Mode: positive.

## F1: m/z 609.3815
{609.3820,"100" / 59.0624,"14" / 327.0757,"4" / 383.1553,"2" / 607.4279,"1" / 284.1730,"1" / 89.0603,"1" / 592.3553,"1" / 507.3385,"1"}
Tentative composition C36H54N2O4P+. This ion alone may not settle the call. Retention time: 338 s.

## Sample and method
Run type: pooled QC
Title: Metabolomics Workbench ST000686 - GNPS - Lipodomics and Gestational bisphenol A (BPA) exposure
